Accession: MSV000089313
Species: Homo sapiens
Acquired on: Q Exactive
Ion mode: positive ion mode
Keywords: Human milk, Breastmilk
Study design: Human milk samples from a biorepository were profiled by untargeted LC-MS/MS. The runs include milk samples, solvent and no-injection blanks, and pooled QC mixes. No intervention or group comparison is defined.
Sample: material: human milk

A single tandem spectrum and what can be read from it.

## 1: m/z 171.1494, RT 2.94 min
55.055 139 C4H7+
67.055 233 C5H7+
69.070 106 C5H9+
71.049 182 C4H7O+
72.045 420 C3H6NO+ (C6H13N lost)
79.054 82 C6H7+ (C3H12N2O lost)
81.070 113 C6H9+ (C3H10N2O lost)
83.086 195 C6H11+ (C3H8N2O lost)
84.960 105
88.953 437
89.071 646 C3H9N2O+ (C6H10 lost)
93.070 190 C7H9+ (C2H10N2O lost)
95.085 105 C7H11+ (C2H8N2O lost)
97.065 86 C6H9O+ (C3H10N2 lost)
100.112 999 C6H14N+ (C3H5NO lost)
107.086 120 C8H11+ (CH8N2O lost)
109.101 300 C8H13+ (CH6N2O lost)
111.081 197 C7H11O+ (C2H8N2 lost)
112.076 90 C6H10NO+ (C3H9N lost)
125.096 121 C8H13O+ (CH6N2 lost)
126.055 130
126.091 100 C7H12NO+ (C2H7N lost)
128.071 76
130.966 85
148.977 159
153.091 85
154.086 92
171.149 565 precursor
ID: Likely formula C9H18N2O ([M+H]+, ion C9H19N2O+). (p = 0.87)
